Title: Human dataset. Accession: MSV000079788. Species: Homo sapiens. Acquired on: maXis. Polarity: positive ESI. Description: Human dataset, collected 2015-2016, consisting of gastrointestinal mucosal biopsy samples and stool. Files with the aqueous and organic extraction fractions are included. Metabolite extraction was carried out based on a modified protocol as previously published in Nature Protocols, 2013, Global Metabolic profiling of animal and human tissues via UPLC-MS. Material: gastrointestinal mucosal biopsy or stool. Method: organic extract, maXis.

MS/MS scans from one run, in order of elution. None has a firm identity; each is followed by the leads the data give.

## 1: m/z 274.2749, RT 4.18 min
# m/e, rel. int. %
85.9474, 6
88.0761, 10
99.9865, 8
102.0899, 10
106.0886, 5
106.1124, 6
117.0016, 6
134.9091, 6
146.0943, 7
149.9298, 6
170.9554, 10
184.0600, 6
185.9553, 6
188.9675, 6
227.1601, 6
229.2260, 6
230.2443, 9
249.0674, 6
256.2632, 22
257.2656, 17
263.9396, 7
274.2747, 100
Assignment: Tentative composition C16H36NO2+.

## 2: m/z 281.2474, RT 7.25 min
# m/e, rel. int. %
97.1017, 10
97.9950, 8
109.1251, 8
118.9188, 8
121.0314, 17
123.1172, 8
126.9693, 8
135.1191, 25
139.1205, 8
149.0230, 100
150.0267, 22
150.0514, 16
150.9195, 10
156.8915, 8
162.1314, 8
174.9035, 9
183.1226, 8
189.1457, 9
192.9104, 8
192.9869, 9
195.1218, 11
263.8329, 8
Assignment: Tentative composition C18H33O2+. Some main peaks are unassigned, so the spectrum may be mixed.

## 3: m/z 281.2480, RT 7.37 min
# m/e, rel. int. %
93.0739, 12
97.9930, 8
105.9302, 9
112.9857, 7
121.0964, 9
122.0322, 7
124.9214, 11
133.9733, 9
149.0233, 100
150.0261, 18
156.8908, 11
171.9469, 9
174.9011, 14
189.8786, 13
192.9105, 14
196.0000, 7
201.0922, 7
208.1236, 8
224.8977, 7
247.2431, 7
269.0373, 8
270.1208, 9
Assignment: Tentative composition C18H33O2+. A better scan would help confirm this. Some main peaks are unassigned, so the spectrum may be mixed.

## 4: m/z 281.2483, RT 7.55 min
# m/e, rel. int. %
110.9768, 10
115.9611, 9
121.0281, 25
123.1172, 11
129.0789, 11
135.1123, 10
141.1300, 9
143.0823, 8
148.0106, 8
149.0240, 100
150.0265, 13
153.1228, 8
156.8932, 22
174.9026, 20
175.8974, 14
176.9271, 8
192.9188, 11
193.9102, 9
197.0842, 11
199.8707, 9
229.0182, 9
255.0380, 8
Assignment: Tentative composition C18H33O2+. A better scan would help confirm this. Some main peaks are unassigned, so the spectrum may be mixed.

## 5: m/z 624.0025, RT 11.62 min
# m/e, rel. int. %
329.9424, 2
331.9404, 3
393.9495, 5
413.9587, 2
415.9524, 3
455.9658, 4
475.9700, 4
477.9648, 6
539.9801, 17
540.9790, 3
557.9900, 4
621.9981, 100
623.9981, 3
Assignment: Reads as inorganic or metal-containing ion.

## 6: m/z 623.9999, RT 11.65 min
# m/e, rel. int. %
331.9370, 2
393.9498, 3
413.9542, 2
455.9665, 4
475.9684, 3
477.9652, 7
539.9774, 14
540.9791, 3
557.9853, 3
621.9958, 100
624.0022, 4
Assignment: Reads as inorganic or metal-containing ion.

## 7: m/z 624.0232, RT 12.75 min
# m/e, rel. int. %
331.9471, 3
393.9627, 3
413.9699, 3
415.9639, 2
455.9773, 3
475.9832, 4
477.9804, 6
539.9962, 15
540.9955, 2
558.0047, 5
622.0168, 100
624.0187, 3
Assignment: Reads as inorganic or metal-containing ion.

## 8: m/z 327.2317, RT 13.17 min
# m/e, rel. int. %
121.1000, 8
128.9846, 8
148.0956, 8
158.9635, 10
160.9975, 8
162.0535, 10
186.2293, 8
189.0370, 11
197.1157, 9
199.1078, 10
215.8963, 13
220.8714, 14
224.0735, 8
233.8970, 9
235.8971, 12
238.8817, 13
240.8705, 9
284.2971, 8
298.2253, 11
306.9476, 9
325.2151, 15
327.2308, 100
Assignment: Tentative composition C22H31O2+.

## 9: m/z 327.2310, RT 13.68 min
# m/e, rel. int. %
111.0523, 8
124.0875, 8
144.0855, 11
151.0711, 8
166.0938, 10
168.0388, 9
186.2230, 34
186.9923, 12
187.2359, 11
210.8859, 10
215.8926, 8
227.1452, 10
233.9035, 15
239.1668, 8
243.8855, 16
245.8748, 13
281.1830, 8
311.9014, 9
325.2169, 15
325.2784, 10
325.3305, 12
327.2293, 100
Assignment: Tentative composition C22H31O2+. A better scan would help confirm this.

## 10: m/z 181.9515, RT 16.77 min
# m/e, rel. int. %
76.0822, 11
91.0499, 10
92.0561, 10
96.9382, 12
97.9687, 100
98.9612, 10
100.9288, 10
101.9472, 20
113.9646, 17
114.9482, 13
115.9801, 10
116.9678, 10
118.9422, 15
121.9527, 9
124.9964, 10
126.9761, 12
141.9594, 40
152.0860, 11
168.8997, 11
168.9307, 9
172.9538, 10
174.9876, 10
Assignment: Reads as inorganic or metal-containing ion. A better scan would help confirm this.
